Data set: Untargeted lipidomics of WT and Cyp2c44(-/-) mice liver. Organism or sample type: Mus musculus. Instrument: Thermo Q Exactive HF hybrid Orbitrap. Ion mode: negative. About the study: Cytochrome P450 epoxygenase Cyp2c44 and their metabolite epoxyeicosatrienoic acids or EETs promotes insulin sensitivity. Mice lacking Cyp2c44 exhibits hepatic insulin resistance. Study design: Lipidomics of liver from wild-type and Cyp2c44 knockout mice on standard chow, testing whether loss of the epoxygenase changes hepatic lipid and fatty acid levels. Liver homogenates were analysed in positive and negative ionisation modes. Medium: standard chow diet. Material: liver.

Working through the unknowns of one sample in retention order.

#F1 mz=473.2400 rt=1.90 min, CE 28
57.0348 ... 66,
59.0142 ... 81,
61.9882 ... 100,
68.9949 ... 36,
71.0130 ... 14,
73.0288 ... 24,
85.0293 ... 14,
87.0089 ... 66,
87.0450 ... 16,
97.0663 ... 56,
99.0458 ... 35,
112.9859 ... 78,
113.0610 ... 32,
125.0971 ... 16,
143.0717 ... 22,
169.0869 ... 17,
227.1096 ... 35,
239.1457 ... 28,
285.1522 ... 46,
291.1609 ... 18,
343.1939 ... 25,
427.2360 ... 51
Best ion formula, uncertain: C23H37O10-. Confidence 0.81. The spectrum may be mixed.
Assigned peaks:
- 427.2360: C22H35O8- loss of CH2O2
- 291.1609: C17H23O4-
- 169.0869: C9H13O3-
- 143.0717: C7H11O3-
- 125.0971: C8H13O-
- 113.0610: C6H9O2-
- 99.0458: C5H7O2-
- 97.0663: C6H9O-
- 87.0450: C4H7O2-
- 87.0089: C3H3O3-
- 85.0293: C4H5O2-
- 73.0288: C3H5O2-
- 71.0130: C3H3O2-
- 59.0142: C2H3O2-
- 57.0348: C3H5O-

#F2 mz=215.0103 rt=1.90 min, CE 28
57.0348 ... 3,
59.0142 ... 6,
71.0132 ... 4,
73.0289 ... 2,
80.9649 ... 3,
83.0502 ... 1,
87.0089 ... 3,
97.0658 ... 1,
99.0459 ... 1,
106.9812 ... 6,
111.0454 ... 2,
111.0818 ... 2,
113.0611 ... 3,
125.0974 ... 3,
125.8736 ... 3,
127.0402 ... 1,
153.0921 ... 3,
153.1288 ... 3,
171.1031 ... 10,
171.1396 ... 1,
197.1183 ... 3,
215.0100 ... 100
By mass alone: 127.0402 C6H7O3-, 111.0454 C6H7O2-, 99.0459 C5H7O2-, 87.0089 C3H3O3-, 83.0502 C5H7O-, 59.0142 C2H3O2-, 57.0348 C3H5O-. The spectrum may be mixed.

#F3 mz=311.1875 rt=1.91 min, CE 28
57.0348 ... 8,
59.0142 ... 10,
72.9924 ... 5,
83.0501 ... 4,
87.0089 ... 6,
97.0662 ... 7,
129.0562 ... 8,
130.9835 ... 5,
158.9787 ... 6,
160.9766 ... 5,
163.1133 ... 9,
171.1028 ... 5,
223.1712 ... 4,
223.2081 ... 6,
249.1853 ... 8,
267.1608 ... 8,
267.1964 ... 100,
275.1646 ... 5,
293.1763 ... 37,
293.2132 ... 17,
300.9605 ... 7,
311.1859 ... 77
Best ion formula, uncertain: C17H27O5-. Confidence 0.51. The spectrum may be mixed.
Assigned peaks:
- 311.1859: C17H27O5- (precursor)
- 293.1763: C17H25O4- loss of H2O
- 267.1964: C16H27O3- loss of CO2
- 267.1608: C15H23O4- loss of C2H4O
- 223.2081: C15H27O- loss of C2O4
- 171.1028: C9H15O3-
- 163.1133: C11H15O-
- 129.0562: C6H9O3-
- 97.0662: C6H9O-
- 87.0089: C3H3O3-
- 83.0501: C5H7O-
- 72.9924: C2HO3-
- 59.0142: C2H3O2-
- 57.0348: C3H5O-

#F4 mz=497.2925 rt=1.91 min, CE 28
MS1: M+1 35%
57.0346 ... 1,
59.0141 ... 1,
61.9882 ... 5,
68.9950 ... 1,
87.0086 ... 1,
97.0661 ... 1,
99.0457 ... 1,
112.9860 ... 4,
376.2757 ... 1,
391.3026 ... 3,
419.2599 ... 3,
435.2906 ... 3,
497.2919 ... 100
By mass alone: 99.0457 C5H7O2-, 97.0661 C6H9O-, 87.0086 C3H3O3-, 59.0141 C2H3O2-, 57.0346 C3H5O-.

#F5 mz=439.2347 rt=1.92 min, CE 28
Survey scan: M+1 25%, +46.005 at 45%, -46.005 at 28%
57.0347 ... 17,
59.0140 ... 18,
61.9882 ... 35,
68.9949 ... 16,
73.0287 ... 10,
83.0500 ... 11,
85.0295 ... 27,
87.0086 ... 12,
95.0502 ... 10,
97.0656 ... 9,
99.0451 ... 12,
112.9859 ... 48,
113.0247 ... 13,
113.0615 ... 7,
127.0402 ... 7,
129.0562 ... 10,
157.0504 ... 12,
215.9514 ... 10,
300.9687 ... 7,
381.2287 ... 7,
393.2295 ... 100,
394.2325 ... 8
Best ion formula, uncertain: C23H35O8-. Confidence 0.59.
Assigned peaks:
- 393.2295: C22H33O6- loss of CH2O2
- 381.2287: C21H33O6- loss of C2H2O2
- 157.0504: C7H9O4-
- 129.0562: C6H9O3-
- 127.0402: C6H7O3-
- 113.0615: C6H9O2-
- 113.0247: C5H5O3-
- 99.0451: C5H7O2-
- 97.0656: C6H9O-
- 95.0502: C6H7O-
- 87.0086: C3H3O3-
- 85.0295: C4H5O2-
- 83.0500: C5H7O-
- 73.0287: C3H5O2-
- 59.0140: C2H3O2-
- 57.0347: C3H5O-

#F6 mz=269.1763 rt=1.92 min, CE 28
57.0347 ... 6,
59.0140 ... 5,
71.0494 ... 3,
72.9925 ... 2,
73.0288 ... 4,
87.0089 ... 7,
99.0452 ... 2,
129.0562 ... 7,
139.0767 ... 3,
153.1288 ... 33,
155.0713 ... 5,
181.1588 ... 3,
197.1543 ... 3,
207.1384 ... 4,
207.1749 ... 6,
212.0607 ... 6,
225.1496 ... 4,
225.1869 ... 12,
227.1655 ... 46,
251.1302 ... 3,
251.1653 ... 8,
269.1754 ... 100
Tentatively Ethylene brassylate, O=C1CCCCCCCCCCCC(=O)OCCO1 (C15H26O4, [M-H]-). Likely class: Carboxylic acids and derivatives. Confidence 0.69. The spectrum may be mixed.
Assigned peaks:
- 269.1754: C15H25O4- (precursor)
- 251.1653: C15H23O3- loss of H2O
- 227.1655: C13H23O3- loss of C2H2O
- 225.1869: C14H25O2- loss of CO2
- 225.1496: C13H21O3- loss of C2H4O
- 207.1749: C14H23O- loss of CH2O3
- 207.1384: C13H19O2- loss of C2H6O2
- 197.1543: C12H21O2- loss of C3H4O2
- 155.0713: C8H11O3-
- 153.1288: C10H17O-
- 139.0767: C8H11O2-
- 129.0562: C6H9O3-
- 99.0452: C5H7O2-
- 87.0089: C3H3O3-
- 73.0288: C3H5O2-
- 72.9925: C2HO3-
- 71.0494: C4H7O-
- 59.0140: C2H3O2-
- 57.0347: C3H5O-
Ranked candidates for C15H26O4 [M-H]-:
- 0.69 Ethylene brassylate, O=C1CCCCCCCCCCCC(=O)OCCO1
- 0.31 not listed

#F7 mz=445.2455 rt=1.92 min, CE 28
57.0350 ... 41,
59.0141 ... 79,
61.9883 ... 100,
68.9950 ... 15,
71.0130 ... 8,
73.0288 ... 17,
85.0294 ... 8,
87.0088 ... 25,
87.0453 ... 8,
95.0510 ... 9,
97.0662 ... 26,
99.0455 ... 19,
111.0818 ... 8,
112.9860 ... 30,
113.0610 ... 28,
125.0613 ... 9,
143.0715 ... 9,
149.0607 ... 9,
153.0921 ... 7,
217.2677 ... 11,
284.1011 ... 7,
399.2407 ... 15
By mass alone: 143.0715 C7H11O3-, 125.0613 C7H9O2-, 113.0610 C6H9O2-, 111.0818 C7H11O-, 99.0455 C5H7O2-, 97.0662 C6H9O-, 95.0510 C6H7O-, 87.0453 C4H7O2-, 87.0088 C3H3O3-, 85.0294 C4H5O2-, 59.0141 C2H3O2-, 57.0350 C3H5O-. Tentative formulas, best first: C23H33N4O5- (86% of fragment height). The spectrum may be mixed.

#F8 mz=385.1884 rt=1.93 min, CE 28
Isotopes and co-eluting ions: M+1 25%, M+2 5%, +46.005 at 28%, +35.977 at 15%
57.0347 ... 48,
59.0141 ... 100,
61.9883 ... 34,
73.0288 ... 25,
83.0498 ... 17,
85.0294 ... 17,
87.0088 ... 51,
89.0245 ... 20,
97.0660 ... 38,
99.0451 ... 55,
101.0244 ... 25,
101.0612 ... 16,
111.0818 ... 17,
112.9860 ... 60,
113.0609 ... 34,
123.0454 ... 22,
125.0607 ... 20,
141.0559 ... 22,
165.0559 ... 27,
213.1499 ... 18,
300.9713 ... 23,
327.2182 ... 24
By mass alone: 141.0559 C7H9O3-, 125.0607 C7H9O2-, 123.0454 C7H7O2-, 113.0609 C6H9O2-, 111.0818 C7H11O-, 101.0612 C5H9O2-, 101.0244 C4H5O3-, 99.0451 C5H7O2-, 97.0660 C6H9O-, 89.0245 C3H5O3-, 87.0088 C3H3O3-, 85.0294 C4H5O2-, 59.0141 C2H3O2-, 57.0347 C3H5O-. Possible markers: 89.0245 (lactate).

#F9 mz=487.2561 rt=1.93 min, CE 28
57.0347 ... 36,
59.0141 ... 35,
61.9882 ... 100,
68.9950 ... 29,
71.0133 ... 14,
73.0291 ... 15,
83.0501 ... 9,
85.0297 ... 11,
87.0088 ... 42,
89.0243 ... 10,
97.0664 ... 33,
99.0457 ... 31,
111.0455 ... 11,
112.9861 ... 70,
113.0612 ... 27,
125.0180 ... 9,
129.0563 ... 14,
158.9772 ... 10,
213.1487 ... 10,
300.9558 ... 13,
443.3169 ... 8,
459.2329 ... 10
By mass alone: 129.0563 C6H9O3-, 113.0612 C6H9O2-, 111.0455 C6H7O2-, 99.0457 C5H7O2-, 97.0664 C6H9O-, 89.0243 C3H5O3-, 87.0088 C3H3O3-, 85.0297 C4H5O2-, 83.0501 C5H7O-, 73.0291 C3H5O2-, 59.0141 C2H3O2-, 57.0347 C3H5O-. The spectrum may be mixed.

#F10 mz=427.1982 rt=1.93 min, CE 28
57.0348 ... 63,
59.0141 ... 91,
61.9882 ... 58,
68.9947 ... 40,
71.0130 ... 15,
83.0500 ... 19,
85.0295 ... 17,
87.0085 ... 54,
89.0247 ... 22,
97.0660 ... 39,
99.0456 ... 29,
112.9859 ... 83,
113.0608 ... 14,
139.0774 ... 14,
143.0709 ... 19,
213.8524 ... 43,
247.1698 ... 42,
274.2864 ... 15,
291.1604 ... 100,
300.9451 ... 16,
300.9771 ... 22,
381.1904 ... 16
Best ion formula, uncertain: C21H31O9-. Confidence 0.51. The spectrum may be mixed.
Assigned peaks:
- 291.1604: C17H23O4-
- 247.1698: C16H23O2-
- 143.0709: C7H11O3-
- 139.0774: C8H11O2-
- 113.0608: C6H9O2-
- 99.0456: C5H7O2-
- 97.0660: C6H9O-
- 89.0247: C3H5O3-
- 87.0085: C3H3O3-
- 85.0295: C4H5O2-
- 83.0500: C5H7O-
- 71.0130: C3H3O2-
- 59.0141: C2H3O2-
- 57.0348: C3H5O-

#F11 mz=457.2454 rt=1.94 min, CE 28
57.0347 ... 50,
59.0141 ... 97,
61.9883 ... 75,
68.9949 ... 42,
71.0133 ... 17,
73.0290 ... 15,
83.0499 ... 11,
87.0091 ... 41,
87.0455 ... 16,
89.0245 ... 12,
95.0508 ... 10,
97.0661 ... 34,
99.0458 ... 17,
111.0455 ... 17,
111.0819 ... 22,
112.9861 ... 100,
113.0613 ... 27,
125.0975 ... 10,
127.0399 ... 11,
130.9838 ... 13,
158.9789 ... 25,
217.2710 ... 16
Best ion formula, uncertain: C23H37O9-. Another ion of the same compound would help confirm this. Confidence 0.55. The spectrum may be mixed.
Assigned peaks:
- 158.9789: CH3O9-
- 127.0399: C6H7O3-
- 125.0975: C8H13O-
- 113.0613: C6H9O2-
- 111.0819: C7H11O-
- 111.0455: C6H7O2-
- 99.0458: C5H7O2-
- 97.0661: C6H9O-
- 95.0508: C6H7O-
- 89.0245: C3H5O3-
- 87.0455: C4H7O2-
- 87.0091: C3H3O3-
- 83.0499: C5H7O-
- 73.0290: C3H5O2-
- 71.0133: C3H3O2-
- 59.0141: C2H3O2-
- 57.0347: C3H5O-

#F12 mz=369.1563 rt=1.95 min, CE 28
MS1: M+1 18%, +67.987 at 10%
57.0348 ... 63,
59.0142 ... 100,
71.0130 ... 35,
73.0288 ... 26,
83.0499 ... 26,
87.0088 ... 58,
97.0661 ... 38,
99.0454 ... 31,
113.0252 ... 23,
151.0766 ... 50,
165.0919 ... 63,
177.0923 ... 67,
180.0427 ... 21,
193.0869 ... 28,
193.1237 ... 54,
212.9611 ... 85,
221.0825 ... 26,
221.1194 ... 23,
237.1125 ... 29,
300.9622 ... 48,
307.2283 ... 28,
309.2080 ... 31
Best ion formula, uncertain: C18H25O8-. This scan alone may not settle the call. Confidence 0.71.
Assigned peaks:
- 221.1194: C13H17O3-
- 221.0825: C12H13O4-
- 193.1237: C12H17O2-
- 193.0869: C11H13O3-
- 180.0427: C9H8O4-•
- 177.0923: C11H13O2-
- 165.0919: C10H13O2-
- 151.0766: C9H11O2-
- 113.0252: C5H5O3-
- 99.0454: C5H7O2-
- 97.0661: C6H9O-
- 87.0088: C3H3O3-
- 83.0499: C5H7O-
- 73.0288: C3H5O2-
- 71.0130: C3H3O2-
- 59.0142: C2H3O2-
- 57.0348: C3H5O-

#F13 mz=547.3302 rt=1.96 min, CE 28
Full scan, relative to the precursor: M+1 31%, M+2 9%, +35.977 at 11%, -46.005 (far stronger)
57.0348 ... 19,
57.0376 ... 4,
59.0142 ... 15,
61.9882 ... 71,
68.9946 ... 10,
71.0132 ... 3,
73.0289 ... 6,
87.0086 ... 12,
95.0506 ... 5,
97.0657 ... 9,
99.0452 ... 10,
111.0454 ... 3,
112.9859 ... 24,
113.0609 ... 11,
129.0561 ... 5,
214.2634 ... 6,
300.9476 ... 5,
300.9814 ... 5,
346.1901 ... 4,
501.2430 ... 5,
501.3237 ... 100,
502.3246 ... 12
Best ion formula, uncertain: C31H47O8-. Another ion of the same compound would help confirm this. Confidence 0.75.
Assigned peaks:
- 501.3237: C30H45O6- loss of CH2O2
- 129.0561: C6H9O3-
- 113.0609: C6H9O2-
- 99.0452: C5H7O2-
- 97.0657: C6H9O-
- 95.0506: C6H7O-
- 87.0086: C3H3O3-
- 73.0289: C3H5O2-
- 59.0142: C2H3O2-
- 57.0348: C3H5O-

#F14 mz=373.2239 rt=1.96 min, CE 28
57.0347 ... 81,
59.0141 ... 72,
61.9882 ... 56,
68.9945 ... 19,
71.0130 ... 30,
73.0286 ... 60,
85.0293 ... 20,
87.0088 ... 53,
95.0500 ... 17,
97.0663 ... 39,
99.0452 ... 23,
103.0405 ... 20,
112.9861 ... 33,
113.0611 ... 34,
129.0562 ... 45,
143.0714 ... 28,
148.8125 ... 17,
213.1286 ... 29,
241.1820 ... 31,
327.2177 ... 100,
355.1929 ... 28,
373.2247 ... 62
Best ion formula, uncertain: C19H33O7-. Confidence 0.88. The spectrum may be mixed.
Assigned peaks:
- 373.2247: C19H33O7- (precursor)
- 327.2177: C18H31O5- loss of CH2O2
- 241.1820: C14H25O3-
- 143.0714: C7H11O3-
- 129.0562: C6H9O3-
- 113.0611: C6H9O2-
- 103.0405: C4H7O3-
- 99.0452: C5H7O2-
- 97.0663: C6H9O-
- 95.0500: C6H7O-
- 87.0088: C3H3O3-
- 85.0293: C4H5O2-
- 73.0286: C3H5O2-
- 71.0130: C3H3O2-
- 59.0141: C2H3O2-
- 57.0347: C3H5O-

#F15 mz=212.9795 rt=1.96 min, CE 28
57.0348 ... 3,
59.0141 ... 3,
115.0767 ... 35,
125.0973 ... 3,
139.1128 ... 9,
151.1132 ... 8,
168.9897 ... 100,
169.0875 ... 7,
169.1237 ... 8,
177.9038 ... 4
[M-H]- of C4HF7O2; probably PFBA, O=C(O)C(F)(F)C(F)(F)C(F)(F)F or a near isomer. Likely class: Alkyl halides. Confidence 0.82. The spectrum may be mixed.
Assigned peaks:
- 168.9897: C3F7- loss of CO2
Ranked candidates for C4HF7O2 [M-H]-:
- 0.47 PFBA, O=C(O)C(F)(F)C(F)(F)C(F)(F)F
- 0.53 not listed

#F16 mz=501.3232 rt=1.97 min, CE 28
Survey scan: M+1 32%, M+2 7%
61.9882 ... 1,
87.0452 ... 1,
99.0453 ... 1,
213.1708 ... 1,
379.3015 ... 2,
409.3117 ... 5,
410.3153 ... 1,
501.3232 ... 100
Best ion formula, uncertain: C30H45O6-. Confidence 0.90.
Assigned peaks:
- 501.3232: C30H45O6- (precursor)
- 409.3117: C28H41O2- loss of C2H4O4
- 379.3015: C27H39O-
- 99.0453: C5H7O2-
- 87.0452: C4H7O2-

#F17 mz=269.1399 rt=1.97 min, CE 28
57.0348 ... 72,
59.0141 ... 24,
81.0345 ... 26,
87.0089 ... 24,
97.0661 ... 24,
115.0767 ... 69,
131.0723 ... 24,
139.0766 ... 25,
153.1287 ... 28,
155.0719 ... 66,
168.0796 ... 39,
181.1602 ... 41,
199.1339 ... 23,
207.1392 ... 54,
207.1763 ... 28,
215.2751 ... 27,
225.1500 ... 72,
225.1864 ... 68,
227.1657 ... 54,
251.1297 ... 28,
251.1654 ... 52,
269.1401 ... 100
Best ion formula, uncertain: C14H21O5-. This scan alone may not settle the call. Confidence 0.82. The spectrum may be mixed.
Assigned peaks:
- 269.1401: C14H21O5- (precursor)
- 251.1297: C14H19O4- loss of H2O
- 225.1500: C13H21O3- loss of CO2
- 207.1392: C13H19O2- loss of CH2O3
- 199.1339: C11H19O3- loss of C3H2O2
- 181.1602: C12H21O- loss of C2O4
- 168.0796: C9H12O3-•
- 155.0719: C8H11O3-
- 153.1287: C10H17O-
- 139.0766: C8H11O2-
- 131.0723: C6H11O3-
- 115.0767: C6H11O2-
- 97.0661: C6H9O-
- 87.0089: C3H3O3-
- 81.0345: C5H5O-
- 59.0141: C2H3O2-
- 57.0348: C3H5O-

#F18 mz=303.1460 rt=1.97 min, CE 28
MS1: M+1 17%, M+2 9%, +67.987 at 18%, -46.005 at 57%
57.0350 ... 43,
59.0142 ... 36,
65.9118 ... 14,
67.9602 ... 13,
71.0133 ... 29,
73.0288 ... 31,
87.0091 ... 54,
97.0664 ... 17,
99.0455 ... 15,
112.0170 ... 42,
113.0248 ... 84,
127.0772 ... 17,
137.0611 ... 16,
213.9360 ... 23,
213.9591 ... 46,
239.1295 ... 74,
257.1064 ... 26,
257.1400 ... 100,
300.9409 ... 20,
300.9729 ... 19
Best ion formula, uncertain: C14H23O7-. Confidence 0.51.
Assigned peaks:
- 257.1400: C13H21O5- loss of CH2O2
- 239.1295: C13H19O4- loss of CH2O2 + H2O
- 137.0611: C8H9O2-
- 127.0772: C7H11O2-
- 113.0248: C5H5O3-
- 112.0170: C5H4O3-•
- 99.0455: C5H7O2-
- 97.0664: C6H9O-
- 87.0091: C3H3O3-
- 73.0288: C3H5O2-
- 71.0133: C3H3O2-
- 59.0142: C2H3O2-
- 57.0350: C3H5O-

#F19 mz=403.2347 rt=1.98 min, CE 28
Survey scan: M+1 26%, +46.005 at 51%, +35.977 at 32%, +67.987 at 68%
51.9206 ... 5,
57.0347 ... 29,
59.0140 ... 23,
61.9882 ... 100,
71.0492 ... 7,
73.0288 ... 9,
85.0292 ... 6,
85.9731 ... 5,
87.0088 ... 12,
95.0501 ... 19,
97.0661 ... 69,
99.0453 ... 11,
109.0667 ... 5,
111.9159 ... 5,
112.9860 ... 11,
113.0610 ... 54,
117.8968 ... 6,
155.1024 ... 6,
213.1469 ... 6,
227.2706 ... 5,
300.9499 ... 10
Best ion formula, uncertain: C20H35O8-. Another ion of the same compound would help confirm this. Confidence 0.59.
Assigned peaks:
- 113.0610: C6H9O2-
- 109.0667: C7H9O-
- 99.0453: C5H7O2-
- 97.0661: C6H9O-
- 95.0501: C6H7O-
- 87.0088: C3H3O3-
- 85.0292: C4H5O2-
- 73.0288: C3H5O2-
- 59.0140: C2H3O2-
- 57.0347: C3H5O-

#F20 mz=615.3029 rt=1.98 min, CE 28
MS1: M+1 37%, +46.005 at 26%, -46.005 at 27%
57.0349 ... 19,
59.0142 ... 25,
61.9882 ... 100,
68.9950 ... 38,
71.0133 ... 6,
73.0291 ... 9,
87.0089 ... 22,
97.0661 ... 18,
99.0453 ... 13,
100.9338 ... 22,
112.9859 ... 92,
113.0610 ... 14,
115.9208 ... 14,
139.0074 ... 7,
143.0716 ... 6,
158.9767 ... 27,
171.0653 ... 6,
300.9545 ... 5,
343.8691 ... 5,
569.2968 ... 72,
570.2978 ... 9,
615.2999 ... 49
Best ion formula, uncertain: C30H47O13-. Some main peaks are unassigned, so the spectrum may be mixed.

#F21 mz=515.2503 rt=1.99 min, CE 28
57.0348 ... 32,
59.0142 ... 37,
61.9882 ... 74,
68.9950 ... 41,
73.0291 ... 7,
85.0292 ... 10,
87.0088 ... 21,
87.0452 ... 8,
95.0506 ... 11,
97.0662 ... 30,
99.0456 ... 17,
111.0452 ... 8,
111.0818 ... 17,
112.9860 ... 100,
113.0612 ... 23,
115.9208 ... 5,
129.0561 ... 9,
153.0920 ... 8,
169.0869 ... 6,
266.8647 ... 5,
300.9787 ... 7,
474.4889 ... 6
Best ion formula, uncertain: C25H39O11-. The spectrum may be mixed.

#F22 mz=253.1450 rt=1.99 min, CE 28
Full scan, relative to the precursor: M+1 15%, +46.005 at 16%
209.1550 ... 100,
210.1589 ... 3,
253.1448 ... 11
[M-H]- of C14H22O4, probably C=C1C(=O)OC(CCCCCCCC)C1C(=O)O. Confidence 0.81.
Assigned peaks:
- 253.1448: C14H21O4- (precursor)
- 209.1550: C13H21O2- loss of CO2
Ranked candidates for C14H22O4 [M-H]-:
- 0.81 C=C1C(=O)OC(CCCCCCCC)C1C(=O)O
- 0.19 not listed
